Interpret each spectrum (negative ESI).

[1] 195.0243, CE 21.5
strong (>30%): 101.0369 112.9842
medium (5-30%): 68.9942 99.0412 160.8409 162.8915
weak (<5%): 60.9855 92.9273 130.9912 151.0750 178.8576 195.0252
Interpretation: Likely inorganic or metal-containing ion. Eluted at 36.4 min.

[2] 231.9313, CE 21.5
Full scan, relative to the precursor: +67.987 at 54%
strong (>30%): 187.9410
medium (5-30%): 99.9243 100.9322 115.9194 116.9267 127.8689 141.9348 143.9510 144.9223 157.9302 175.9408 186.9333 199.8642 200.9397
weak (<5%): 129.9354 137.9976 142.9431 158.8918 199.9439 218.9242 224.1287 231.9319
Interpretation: Likely inorganic or metal-containing ion. Eluted at 36.4 min.

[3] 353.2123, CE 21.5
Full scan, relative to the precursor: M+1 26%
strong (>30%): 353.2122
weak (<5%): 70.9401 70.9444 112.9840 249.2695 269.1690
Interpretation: Ion formula probably C23H29O3-. This scan alone may not settle the call. Eluted at 36.4 min.

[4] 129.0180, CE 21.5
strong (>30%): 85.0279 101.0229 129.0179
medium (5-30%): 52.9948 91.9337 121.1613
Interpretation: Likely inorganic or metal-containing ion. This scan alone may not settle the call. The spectrum may be mixed. Eluted at 36.4 min.

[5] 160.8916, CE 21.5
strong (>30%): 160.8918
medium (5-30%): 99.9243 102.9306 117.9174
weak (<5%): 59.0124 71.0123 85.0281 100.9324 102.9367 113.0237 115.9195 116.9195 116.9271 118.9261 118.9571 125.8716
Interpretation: Likely inorganic or metal-containing ion. The spectrum may be mixed. Eluted at 36.4 min.

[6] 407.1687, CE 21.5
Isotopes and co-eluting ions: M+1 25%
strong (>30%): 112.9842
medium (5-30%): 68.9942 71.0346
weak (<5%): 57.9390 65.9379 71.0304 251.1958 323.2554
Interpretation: Ion formula C19H26F3O6-; adduct and structure open. This ion alone may not settle the call. Eluted at 36.4 min.

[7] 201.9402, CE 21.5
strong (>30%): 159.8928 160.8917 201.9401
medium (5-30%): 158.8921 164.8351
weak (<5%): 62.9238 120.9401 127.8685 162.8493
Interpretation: Likely inorganic or metal-containing ion. Eluted at 36.4 min.

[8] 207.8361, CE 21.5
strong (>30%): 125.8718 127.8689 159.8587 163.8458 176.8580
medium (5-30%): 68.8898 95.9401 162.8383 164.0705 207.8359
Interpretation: Likely inorganic or metal-containing ion. The spectrum may be mixed. Eluted at 36.4 min.

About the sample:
Organism or sample type: Solanum lycopersicum
Mass spectrometer: Thermo Q Exactive Plus Orbitrap
Sample metadata: treatment: hypoxia (48 h waterlogging); extract: isopropanol/chloroform/methanol lipid extraction; method: C30 reversed phase, negative mode; strain: Moneymaker; material: roots; chromatography: Reversed phase; Thermo Accucore C30 (150 x 2.1mm,2.6um)
Title: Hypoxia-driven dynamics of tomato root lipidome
